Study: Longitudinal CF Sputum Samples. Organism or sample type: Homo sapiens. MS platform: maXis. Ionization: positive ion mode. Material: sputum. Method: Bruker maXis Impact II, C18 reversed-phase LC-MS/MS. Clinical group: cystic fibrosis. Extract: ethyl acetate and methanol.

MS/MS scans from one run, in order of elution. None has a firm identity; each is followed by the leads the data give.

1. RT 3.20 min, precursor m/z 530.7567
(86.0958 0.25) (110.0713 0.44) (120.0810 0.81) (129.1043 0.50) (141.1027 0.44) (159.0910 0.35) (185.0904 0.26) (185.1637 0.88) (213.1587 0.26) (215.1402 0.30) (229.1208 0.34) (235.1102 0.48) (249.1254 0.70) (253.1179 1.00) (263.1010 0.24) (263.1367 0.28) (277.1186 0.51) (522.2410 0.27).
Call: By mass alone: 159.0910 C10H11N2+, 141.1027 C7H13N2O+, 120.0810 C8H10N+, 110.0713 C5H8N3+, 86.0958 C5H12N+.

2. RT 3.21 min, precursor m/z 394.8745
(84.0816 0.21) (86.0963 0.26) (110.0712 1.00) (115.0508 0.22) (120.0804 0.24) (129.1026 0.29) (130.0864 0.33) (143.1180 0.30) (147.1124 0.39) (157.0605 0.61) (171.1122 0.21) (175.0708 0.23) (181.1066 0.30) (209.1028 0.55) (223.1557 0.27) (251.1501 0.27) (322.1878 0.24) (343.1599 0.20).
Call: By mass alone: 157.0605 C6H9N2O3+, 147.1124 C6H15N2O2+, 143.1180 C7H15N2O+, 130.0864 C6H12NO2+, 110.0712 C5H8N3+.

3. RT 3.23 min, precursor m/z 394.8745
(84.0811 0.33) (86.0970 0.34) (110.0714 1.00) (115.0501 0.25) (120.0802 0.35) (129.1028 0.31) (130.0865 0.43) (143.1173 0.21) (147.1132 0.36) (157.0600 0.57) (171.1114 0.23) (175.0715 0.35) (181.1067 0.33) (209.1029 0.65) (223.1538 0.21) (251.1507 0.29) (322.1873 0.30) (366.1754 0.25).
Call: By mass alone: 157.0600 C6H9N2O3+, 130.0865 C6H12NO2+, 120.0802 C8H10N+, 86.0970 C5H12N+, 84.0811 C5H10N+.

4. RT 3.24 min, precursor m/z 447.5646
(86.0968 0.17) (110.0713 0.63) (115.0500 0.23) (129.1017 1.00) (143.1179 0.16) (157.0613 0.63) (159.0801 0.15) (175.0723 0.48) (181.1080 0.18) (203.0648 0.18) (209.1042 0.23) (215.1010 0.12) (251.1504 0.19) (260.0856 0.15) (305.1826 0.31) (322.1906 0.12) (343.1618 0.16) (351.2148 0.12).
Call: By mass alone: 143.1179 C7H15N2O+, 115.0500 C4H7N2O2+, 86.0968 C5H12N+.

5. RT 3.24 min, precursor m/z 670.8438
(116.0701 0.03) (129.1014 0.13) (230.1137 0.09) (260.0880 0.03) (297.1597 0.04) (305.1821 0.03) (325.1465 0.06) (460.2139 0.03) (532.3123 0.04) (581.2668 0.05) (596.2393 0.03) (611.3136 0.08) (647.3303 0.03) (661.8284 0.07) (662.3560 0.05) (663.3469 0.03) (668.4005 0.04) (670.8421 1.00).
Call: By mass alone: 116.0701 C5H10NO2+.

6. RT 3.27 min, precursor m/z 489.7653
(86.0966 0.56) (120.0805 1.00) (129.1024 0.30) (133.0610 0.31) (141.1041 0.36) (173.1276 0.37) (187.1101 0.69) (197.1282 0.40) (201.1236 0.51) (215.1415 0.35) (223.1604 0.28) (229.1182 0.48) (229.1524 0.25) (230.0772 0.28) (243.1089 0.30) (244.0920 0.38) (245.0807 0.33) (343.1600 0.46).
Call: By mass alone: 129.1024 C6H13N2O+, 120.0805 C8H10N+, 86.0966 C5H12N+.

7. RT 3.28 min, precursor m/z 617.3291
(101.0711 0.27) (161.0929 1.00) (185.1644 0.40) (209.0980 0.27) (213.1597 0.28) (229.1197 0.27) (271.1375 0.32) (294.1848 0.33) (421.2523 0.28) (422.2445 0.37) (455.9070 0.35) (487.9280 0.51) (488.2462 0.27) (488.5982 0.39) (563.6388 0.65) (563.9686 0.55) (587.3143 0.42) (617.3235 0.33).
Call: By mass alone: 101.0711 C4H9N2O+.

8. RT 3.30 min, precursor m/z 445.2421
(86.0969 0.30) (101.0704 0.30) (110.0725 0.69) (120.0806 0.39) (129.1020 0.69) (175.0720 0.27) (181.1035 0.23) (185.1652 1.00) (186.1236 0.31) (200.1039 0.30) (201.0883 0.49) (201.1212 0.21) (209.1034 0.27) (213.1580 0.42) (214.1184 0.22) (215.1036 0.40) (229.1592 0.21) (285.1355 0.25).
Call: By mass alone: 129.1020 C6H13N2O+, 120.0806 C8H10N+, 101.0704 C4H9N2O+, 86.0969 C5H12N+.
